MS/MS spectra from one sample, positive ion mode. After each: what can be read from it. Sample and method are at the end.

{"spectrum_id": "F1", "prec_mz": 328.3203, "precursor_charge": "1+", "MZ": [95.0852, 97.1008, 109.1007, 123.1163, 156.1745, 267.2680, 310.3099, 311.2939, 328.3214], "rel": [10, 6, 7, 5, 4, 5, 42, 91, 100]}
[M+H]+ of C20H41NO2; probably NAE 18:0, CCCCCCCCCCCCCCCCCC(=O)NCCO or a near isomer. Confidence 0.70. tR 28.3 min.
Fragment ions: 95.0852 C7H11+ | 97.1008 C7H13+ | 109.1007 C8H13+ | 123.1163 C9H15+ | 156.1745 C10H22N+ (C10H20O2 lost) | 267.2680 C18H35O+ (C2H7NO lost) | 310.3099 C20H40NO+ (H2O lost) | 311.2939 C20H39O2+ (NH3 lost) | 328.3214 C20H42NO2+ (precursor)
Possible structures for C20H41NO2 [M+H]+ (probability): NAE 18:0, CCCCCCCCCCCCCCCCCC(=O)NCCO: 0.70 | something else: 0.30

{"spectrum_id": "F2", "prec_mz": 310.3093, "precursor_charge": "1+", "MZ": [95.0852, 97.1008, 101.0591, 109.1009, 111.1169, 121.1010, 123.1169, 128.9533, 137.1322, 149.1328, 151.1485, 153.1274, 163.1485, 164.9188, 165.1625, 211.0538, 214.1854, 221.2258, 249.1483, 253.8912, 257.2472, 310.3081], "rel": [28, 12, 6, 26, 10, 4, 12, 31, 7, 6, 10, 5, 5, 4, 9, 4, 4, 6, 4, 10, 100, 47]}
Tentative composition C20H40NO+. Some main peaks are unassigned, so the spectrum may be mixed. tR 28.6 min.

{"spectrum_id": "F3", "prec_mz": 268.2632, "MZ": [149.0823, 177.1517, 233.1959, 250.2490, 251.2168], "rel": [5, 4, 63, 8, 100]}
Ion formula C17H34NO+; adduct and structure open. A better scan would help confirm this. Some main peaks are unassigned, so the spectrum may be mixed. tR 28.6 min.

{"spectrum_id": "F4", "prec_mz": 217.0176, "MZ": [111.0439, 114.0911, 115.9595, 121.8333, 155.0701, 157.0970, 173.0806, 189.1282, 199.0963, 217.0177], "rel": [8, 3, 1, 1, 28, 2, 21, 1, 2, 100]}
Fragments with one fitting formula: 111.0439 C6H7O2+. tR 28.9 min.

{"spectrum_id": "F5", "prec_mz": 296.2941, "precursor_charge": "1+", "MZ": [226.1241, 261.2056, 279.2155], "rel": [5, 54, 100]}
Ion formula C19H38NO+; adduct and structure open. A better scan would help confirm this. Some main peaks are unassigned, so the spectrum may be mixed. tR 28.9 min.

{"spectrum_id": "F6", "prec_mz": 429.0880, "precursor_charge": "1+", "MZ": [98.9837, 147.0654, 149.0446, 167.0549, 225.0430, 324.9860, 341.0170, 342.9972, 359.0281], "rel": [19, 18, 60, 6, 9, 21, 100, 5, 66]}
Likely siloxane background ion. Confidence 0.95. tR 29.0 min.

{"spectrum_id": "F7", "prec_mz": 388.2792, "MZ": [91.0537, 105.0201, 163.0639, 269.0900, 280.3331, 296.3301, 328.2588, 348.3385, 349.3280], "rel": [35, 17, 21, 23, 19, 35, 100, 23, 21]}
Losses from the precursor: C2H4O2 to 328.2588. Fragments with one fitting formula: 91.0537 C7H7+. Commonly read as 91.0537 (benzyl or tropylium), though other structures fit. tR 29.5 min.

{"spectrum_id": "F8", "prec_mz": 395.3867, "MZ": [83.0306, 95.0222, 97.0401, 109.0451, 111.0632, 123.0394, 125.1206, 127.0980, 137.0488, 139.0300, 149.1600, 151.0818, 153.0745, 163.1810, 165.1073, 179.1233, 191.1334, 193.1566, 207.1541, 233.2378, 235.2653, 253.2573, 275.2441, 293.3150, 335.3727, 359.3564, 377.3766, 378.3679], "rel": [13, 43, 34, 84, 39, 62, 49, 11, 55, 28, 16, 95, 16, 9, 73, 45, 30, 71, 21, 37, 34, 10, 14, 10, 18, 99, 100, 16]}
Tentative composition C26H51O2+. Some main peaks are unassigned, so the spectrum may be mixed. tR 29.7 min.

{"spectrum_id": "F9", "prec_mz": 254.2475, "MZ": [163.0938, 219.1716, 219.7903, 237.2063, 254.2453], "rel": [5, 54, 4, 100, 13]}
Ion formula C16H32NO+; adduct and structure open. A better scan would help confirm this. Some main peaks are unassigned, so the spectrum may be mixed. tR 29.9 min.

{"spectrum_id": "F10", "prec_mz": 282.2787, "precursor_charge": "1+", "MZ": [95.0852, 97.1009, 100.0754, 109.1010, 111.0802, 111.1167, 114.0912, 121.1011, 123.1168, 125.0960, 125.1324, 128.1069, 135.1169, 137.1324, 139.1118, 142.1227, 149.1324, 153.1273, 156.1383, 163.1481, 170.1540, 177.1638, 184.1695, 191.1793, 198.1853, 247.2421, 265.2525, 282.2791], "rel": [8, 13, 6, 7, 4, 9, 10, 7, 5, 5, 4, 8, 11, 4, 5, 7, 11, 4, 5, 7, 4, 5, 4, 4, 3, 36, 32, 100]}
Tentatively the lipid FA 18:1 amide (C18H35NO, [M+H]+). Confidence 0.61. tR 30.0 min.
Fragment ions: 95.0852 C7H11+ (C11H25NO lost) | 97.1009 C7H13+ (C11H23NO lost) | 100.0754 C5H10NO+ (C13H26 lost) | 109.1010 C8H13+ (C10H23NO lost) | 111.0802 C7H11O+ (C11H25N lost) | 111.1167 C8H15+ (C10H21NO lost) | 114.0912 C6H12NO+ (C12H24 lost) | 121.1011 C9H13+ (C9H23NO lost) | 123.1168 C9H15+ (C9H21NO lost) | 125.0960 C8H13O+ (C10H23N lost) | 125.1324 C9H17+ (C9H19NO lost) | 128.1069 C7H14NO+ (C11H22 lost) | 135.1169 C10H15+ (C8H21NO lost) | 137.1324 C10H17+ (C8H19NO lost) | 139.1118 C9H15O+ (C9H21N lost) | 142.1227 C8H16NO+ (C10H20 lost) | 149.1324 C11H17+ (C7H19NO lost) | 153.1273 C10H17O+ (C8H19N lost) | 156.1383 C9H18NO+ (C9H18 lost) | 170.1540 C10H20NO+ (C8H16 lost) | 184.1695 C11H22NO+ (C7H14 lost) | 198.1853 C12H24NO+ (C6H12 lost) | 247.2421 C18H31+ (H2O + NH3 lost) | 265.2525 C18H33O+ (NH3 lost) | 282.2791 C18H36NO+ (precursor)

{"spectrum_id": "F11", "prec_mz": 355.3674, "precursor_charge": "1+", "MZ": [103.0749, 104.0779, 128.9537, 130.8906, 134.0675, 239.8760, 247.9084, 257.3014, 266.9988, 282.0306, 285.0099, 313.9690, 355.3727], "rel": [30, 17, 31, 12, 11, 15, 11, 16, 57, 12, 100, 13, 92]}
Likely siloxane background ion. Confidence 0.95. tR 30.2 min.

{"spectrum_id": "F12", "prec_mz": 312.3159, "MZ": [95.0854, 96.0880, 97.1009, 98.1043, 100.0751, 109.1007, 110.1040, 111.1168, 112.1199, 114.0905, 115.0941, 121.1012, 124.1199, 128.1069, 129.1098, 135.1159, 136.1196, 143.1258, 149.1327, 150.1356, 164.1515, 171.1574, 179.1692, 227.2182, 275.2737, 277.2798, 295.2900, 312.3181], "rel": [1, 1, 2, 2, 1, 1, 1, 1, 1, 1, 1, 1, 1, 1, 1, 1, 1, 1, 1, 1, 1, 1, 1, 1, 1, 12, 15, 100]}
Losses from the precursor: NH3 to 295.2900, H2O + NH3 to 277.2798. Fragments with one fitting formula: 111.1168 C8H15+, 109.1007 C8H13+, 97.1009 C7H13+, 95.0854 C7H11+. tR 30.2 min.

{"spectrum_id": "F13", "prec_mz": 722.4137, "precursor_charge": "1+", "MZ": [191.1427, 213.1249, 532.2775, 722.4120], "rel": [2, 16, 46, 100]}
Tentatively Antioxidant TH-1790, Cc1cc(C(C)(C)C)c(O)c(C)c1Cn1c(=O)n(Cc2c(C)cc(C(C)(C)C)c(O)c2C)c(=O)n(Cc2c(C)cc(C(C)(C)C)c(O)c2C)c1=O (C42H57N3O6, [M+Na]+). Likely class: Benzene and substituted derivatives. Confidence 0.57. tR 30.3 min.
Fragment ions: 191.1427 C13H19O+ | 213.1249 C13H18NaO+ | 532.2775 C29H39N3NaO5+ (C13H18O lost) | 722.4120 C42H57N3NaO6+ (precursor)
Possible structures for C42H57N3O6 [M+Na]+ (probability): Antioxidant TH-1790, Cc1cc(C(C)(C)C)c(O)c(C)c1Cn1c(=O)n(Cc2c(C)cc(C(C)(C)C)c(O)c2C)c(=O)n(Cc2c(C)cc(C(C)(C)C)c(O)c2C)c1=O: 0.57 | CCc1cc(Cn2c(=O)n(Cc3cc(CC)c(O)c(C(C)(C)C)c3)c(=O)n(Cc3cc(CC)c(O)c(C(C)(C)C)c3)c2=O)cc(C(C)(C)C)c1O: 0.04 | CC(C)c1cc(Cn2c(=O)n(Cc3cc(C(C)C)c(O)c(C(C)C)c3)c(=O)n(Cc3cc(C(C)C)c(O)c(C(C)C)c3)c2=O)cc(C(C)C)c1O: 0.04 | something else: 0.35

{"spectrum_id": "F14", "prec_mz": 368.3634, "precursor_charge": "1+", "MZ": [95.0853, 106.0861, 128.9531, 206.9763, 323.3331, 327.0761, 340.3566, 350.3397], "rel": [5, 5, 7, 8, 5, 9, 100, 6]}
Fragments with one fitting formula: 106.0861 C4H12NO2+, 95.0853 C7H11+. tR 30.4 min.

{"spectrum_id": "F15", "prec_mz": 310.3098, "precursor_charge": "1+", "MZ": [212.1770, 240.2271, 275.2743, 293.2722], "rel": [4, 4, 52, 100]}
Tentative composition C20H40NO+. tR 30.6 min.

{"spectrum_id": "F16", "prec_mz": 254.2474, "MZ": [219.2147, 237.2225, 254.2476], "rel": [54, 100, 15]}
Ion formula C16H32NO+; adduct and structure open. A better scan would help confirm this. tR 31.0 min.

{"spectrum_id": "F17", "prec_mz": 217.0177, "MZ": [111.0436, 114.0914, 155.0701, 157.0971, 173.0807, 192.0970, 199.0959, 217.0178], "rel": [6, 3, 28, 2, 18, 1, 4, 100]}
Not annotated. tR 31.2 min.

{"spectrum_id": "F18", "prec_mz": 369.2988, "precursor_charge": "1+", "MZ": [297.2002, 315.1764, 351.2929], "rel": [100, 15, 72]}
Tentative composition C22H41O4+. A better scan would help confirm this. Some main peaks are unassigned, so the spectrum may be mixed. tR 31.5 min.

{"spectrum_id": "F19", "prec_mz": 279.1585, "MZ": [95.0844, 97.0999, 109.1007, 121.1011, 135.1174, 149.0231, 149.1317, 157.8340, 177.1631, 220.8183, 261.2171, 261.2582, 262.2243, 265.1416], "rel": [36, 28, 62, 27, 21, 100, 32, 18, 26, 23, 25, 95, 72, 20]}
Likely formula C16H22O4 ([M+H]+, ion C16H23O4+). tR 31.7 min.

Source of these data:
Source: Homo sapiens
Instrument: LTQ Orbitrap Velos
Run details: treatment: MERS-CoV delta35 mutant infection; method: lipidomics, positive mode; material: Calu-3 2B4 cells; time: 12 hours
Title: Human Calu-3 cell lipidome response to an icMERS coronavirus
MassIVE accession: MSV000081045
